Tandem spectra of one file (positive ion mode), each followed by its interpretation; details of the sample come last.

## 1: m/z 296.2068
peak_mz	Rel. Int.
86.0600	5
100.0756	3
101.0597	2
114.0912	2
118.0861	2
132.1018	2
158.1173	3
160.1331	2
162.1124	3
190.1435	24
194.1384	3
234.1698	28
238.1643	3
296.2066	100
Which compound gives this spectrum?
Ion formula probably C13H30NO6+. Confidence 0.63. Elutes at 0.7 min.
Annotated peaks: 86.0600: C4H8NO+; 100.0756: C5H10NO+; 101.0597: C5H9O2+; 114.0912: C6H12NO+; 118.0861: C5H12NO2+; 132.1018: C6H14NO2+; 158.1173: C8H16NO2+; 160.1331: C8H18NO2+; 162.1124: C7H16NO3+; 190.1435: C9H20NO3+; 194.1384: C8H20NO4+; 234.1698: C11H24NO4+ loss of C2H6O2; 238.1643: C10H24NO5+ loss of C3H6O; 296.2066: C13H30NO6+ precursor
Chance of each structure for C13H29NO6 [M+H]+: 2-[3-[bis[2-(2-hydroxyethoxy)ethyl]amino]propoxy]ethanol, OCCOCCCN(CCOCCO)CCOCCO: 15%; none of these: 85%

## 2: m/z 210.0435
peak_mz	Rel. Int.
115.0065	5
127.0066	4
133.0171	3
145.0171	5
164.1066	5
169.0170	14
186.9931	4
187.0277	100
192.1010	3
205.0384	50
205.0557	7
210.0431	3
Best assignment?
Reads as calcium adduct ion (CaC8H12NO3+). Confidence 0.70. Elutes at 0.7 min.

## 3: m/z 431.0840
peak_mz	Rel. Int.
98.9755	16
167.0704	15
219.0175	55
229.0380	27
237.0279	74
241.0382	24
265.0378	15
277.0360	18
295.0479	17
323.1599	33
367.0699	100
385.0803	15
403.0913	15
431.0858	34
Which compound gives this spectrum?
Formula candidates: C17H20ClN2O9+ (83% of fragment height). Elutes at 0.7 min.

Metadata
Source given for the study: Homo sapiens
MS platform: Q Exactive
Sample: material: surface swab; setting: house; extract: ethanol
Study: Homechem LCMS data
